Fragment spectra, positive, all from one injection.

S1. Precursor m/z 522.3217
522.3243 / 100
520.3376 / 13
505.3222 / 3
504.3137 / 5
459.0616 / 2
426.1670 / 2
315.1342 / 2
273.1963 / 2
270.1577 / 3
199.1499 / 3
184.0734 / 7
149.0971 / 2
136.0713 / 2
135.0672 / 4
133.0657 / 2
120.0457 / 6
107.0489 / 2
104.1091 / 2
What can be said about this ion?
Low-mass fragments fit 107.0489 C7H7O+. No formula scored well. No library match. RT 4.6 min.

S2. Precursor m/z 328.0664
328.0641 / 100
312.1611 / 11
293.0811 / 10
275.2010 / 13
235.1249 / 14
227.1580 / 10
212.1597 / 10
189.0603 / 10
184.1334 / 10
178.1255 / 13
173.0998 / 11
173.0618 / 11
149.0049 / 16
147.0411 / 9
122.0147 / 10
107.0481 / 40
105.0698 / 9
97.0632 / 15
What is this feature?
Low-mass fragments fit 105.0698 C8H9+. No formula scored well. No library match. RT 2.9 min.

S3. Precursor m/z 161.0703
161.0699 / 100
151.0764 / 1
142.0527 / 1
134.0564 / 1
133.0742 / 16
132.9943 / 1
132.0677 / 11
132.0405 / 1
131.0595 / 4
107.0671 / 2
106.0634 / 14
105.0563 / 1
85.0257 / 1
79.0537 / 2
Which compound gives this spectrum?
Ion formula C9H9N2O+; adduct and structure open. A better scan would help confirm this. RT 2.6 min.

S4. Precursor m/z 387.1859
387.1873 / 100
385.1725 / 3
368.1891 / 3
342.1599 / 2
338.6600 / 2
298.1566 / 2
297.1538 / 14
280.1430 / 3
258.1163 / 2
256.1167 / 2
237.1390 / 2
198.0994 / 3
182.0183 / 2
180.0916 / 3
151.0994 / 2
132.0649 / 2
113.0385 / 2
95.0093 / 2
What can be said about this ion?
Low-mass fragments fit 132.0649 C5H10NO3+, 113.0385 C9H5+. No formula scored well. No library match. RT 2.2 min.

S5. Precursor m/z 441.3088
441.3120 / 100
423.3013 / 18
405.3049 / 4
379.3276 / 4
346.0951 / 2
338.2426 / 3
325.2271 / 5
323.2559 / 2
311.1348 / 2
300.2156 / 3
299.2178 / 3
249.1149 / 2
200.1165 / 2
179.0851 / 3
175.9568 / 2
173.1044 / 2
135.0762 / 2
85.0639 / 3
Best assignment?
Best ion formula, uncertain: C27H41N2O3+. A better scan would help confirm this. RT 3.8 min.

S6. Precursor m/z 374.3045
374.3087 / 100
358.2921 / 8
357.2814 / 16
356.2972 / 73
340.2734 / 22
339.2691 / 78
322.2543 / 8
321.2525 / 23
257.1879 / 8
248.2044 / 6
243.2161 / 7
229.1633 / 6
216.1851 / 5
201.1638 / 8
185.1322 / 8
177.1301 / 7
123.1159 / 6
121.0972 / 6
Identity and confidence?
Low-mass fragments fit 123.1159 C9H15+. No formula scored well. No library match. RT 4.7 min.

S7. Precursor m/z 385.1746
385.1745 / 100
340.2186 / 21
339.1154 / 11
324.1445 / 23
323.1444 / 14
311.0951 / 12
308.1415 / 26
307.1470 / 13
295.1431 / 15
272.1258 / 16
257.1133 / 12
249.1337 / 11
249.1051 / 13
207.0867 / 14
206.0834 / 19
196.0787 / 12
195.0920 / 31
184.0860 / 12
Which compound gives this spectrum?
Best ion formula, uncertain: C21H25N2O5+. A better scan would help confirm this. RT 2.3 min.

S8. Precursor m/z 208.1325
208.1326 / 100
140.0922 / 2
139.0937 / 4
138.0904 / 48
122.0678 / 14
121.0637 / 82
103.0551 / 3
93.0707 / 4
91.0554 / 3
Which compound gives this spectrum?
Ion formula C12H18NO2+; adduct and structure open. A better scan would help confirm this. RT 2.6 min.
Peak assignments: 208.1326 C12H18NO2+ (precursor); 138.0904 C8H12NO+; 121.0637 C8H9O+

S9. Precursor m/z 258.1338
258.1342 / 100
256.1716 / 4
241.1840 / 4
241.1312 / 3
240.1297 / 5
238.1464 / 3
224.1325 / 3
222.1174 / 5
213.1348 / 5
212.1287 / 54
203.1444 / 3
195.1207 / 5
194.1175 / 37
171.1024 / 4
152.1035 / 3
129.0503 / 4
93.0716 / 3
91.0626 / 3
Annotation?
Best ion formula, uncertain: C12H20NO5+. RT 2.7 min.

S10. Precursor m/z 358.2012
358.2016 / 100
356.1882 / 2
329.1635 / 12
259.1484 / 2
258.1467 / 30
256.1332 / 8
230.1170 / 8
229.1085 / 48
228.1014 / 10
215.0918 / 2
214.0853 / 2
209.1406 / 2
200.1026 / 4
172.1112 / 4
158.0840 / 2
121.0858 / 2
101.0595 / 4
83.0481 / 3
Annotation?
Best ion formula, uncertain: C21H28NO4+. RT 2.6 min.
Peak assignments: 358.2016 C21H28NO4+ (precursor); 258.1467 C16H20NO2+; 256.1332 C16H18NO2+; 230.1170 C14H16NO2+; 229.1085 C14H15NO2+•; 228.1014 C14H14NO2+; 214.0853 C13H12NO2+; 172.1112 C12H14N+; 121.0858 C5H13O3+; 101.0595 C5H9O2+; 83.0481 C5H7O+

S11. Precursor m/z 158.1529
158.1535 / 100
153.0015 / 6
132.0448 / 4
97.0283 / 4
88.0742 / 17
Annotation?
C9H20NO+; most likely C9H19NO as [M+H]+. No structure assigned. A better scan would help confirm this. RT 3.0 min.
Ranked candidates for C9H19NO [M+H]+: Nonanamide, CCCCCCCCC(N)=O (0.23); none of these (0.77)
Peak assignments: 158.1535 C9H20NO+ (precursor); 88.0742 C4H10NO+

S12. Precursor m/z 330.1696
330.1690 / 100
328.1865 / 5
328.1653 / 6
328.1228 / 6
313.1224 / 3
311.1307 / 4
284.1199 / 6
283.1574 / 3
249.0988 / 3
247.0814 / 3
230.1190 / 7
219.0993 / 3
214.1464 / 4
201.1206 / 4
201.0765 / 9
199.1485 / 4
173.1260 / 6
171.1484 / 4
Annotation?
Best ion formula, uncertain: C19H24NO4+. RT 2.4 min.

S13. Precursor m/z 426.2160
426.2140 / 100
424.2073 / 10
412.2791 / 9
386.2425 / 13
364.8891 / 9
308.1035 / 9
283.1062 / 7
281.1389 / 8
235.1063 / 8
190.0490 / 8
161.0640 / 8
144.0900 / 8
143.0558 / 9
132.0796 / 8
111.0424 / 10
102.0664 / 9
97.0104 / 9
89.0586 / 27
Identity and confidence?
Low-mass fragments fit 132.0796 C9H10N+, 89.0586 C4H9O2+. Possible markers: 89.0586 (polyethylene glycol unit). No formula scored well. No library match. RT 2.7 min.

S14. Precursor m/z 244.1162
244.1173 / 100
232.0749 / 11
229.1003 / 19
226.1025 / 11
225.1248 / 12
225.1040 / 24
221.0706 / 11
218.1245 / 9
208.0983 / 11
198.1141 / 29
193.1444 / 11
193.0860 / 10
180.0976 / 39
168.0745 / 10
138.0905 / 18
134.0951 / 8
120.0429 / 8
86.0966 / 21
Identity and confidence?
Best ion formula, uncertain: C11H18NO5+. A better scan would help confirm this. RT 2.3 min.

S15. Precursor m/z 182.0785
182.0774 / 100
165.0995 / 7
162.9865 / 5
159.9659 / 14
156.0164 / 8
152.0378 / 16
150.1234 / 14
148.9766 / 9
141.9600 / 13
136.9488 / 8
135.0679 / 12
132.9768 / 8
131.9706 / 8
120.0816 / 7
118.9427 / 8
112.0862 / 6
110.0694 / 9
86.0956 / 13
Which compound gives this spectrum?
Ion formula C7H13NNaO3+; adduct and structure open. Another ion of the same compound would help confirm this. RT 0.6 min.

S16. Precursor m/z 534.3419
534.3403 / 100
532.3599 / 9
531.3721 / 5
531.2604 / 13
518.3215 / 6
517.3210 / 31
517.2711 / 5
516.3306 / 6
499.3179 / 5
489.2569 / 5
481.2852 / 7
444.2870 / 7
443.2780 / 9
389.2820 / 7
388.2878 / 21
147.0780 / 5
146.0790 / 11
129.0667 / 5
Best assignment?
Neutral losses: H2O to 516.3306, C3H9NO2 to 443.2780. No formula scored well. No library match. RT 3.3 min.

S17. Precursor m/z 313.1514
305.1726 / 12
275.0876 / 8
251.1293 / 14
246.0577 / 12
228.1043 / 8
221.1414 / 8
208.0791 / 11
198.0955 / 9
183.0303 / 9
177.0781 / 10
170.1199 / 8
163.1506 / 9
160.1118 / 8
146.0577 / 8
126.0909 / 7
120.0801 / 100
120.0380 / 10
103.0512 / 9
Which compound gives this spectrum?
Low-mass fragments fit 160.1118 C11H14N+, 120.0801 C8H10N+. Possible markers: 120.0801 (phenylalanine immonium). No formula scored well. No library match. RT 2.6 min.

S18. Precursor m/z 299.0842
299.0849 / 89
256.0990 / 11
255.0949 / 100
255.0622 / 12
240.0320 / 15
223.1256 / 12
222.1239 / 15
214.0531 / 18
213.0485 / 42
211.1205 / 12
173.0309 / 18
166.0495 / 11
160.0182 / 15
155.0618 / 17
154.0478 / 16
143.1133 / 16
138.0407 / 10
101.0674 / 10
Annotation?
Best ion formula, uncertain: C16H15N2O2S+. A better scan would help confirm this. RT 2.5 min.

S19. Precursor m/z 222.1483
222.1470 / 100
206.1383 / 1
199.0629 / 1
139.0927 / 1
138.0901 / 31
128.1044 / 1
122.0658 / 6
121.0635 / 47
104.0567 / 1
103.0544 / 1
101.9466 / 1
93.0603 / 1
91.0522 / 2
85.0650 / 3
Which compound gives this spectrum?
Ion formula C13H20NO2+; adduct and structure open. A better scan would help confirm this. RT 2.8 min.
Peak assignments: 222.1470 C13H20NO2+ (precursor); 138.0901 C8H12NO+; 121.0635 C8H9O+; 85.0650 C5H9O+

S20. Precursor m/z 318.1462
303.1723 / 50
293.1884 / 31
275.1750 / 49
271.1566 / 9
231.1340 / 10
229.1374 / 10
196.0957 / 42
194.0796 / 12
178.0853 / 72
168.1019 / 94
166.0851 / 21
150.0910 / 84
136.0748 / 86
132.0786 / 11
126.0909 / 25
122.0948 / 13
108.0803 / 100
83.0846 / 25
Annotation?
Formula candidates: C14H25NO5P+ (score 0.51, explains 66%). If right, neutral C14H24NO5P, [M+H]+. If C14H25NO5P+: main product ions: 178.0853 C10H12NO2+, 168.1019 C9H14NO2+, 166.0851 C9H12NO2+, 150.0910 C9H12NO+, 136.0748 C8H10NO+, 126.0909 C7H12NO+, 122.0948 C8H12N+, 108.0803 C7H10N+, 83.0846 C6H11+. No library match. RT 2.8 min.

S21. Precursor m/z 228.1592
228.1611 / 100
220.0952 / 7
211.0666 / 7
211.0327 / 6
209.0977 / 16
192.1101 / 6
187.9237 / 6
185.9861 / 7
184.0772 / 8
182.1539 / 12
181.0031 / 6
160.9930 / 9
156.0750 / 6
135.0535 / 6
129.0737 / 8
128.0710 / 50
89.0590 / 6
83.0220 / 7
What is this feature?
Neutral losses: CH2O2 to 182.1539. Low-mass fragments fit 128.0710 C6H10NO2+, 89.0590 C4H9O2+. No formula scored well. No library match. RT 1.3 min.

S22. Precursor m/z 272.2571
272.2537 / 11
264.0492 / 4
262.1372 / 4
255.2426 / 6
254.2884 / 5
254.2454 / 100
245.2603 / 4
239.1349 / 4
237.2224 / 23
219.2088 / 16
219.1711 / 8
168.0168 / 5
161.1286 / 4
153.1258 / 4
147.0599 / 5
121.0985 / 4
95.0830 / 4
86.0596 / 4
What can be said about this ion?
C16H34NO2+; most likely C16H33NO2 as [M+H]+. No structure assigned. RT 5.2 min.
Peak assignments: 254.2454 C16H32NO+; 219.2088 C16H27+; 86.0596 C4H8NO+

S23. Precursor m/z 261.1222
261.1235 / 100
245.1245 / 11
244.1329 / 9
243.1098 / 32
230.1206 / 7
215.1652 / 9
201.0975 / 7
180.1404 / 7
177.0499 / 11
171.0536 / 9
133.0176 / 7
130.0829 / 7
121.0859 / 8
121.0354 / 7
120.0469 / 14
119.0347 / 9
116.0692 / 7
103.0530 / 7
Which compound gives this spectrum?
Best ion formula, uncertain: C14H17N2O3+. A better scan would help confirm this. RT 2.3 min.

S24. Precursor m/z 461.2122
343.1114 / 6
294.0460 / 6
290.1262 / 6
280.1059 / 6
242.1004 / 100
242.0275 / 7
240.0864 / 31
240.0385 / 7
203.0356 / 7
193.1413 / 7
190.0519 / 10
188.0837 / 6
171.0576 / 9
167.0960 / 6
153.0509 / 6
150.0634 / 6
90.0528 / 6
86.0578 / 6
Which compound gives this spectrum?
Likely pantothenic acid, CC(C)(CO)C(O)C(=O)NCCC(=O)O (C9H17NO5, [2M+Na]+). Another ion of the same compound would help confirm this. RT 0.6 min.
Peak assignments: 294.0460 C9H12NO10+; 242.1004 C11H16NO5+; 240.0864 C11H14NO5+; 193.1413 C9H21O4+

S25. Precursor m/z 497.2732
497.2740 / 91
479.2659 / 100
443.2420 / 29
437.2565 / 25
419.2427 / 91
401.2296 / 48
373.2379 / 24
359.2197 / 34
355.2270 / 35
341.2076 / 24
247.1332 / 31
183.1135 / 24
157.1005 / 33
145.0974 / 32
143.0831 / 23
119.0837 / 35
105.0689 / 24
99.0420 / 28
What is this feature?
Best ion formula, uncertain: C26H41O9+. RT 2.8 min.
Peak assignments: 497.2740 C26H41O9+ (precursor); 443.2420 C26H35O6+; 419.2427 C24H35O6+; 401.2296 C24H33O5+; 373.2379 C23H33O4+; 359.2197 C22H31O4+; 355.2270 C23H31O3+; 247.1332 C15H19O3+; 157.1005 C12H13+; 105.0689 C8H9+

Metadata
Sample origin: Homo sapiens
Instrument: maXis
Material: feces
Clinical group: healthy
Method: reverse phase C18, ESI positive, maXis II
Extract: methanol-water (1:1)
Project: twin study
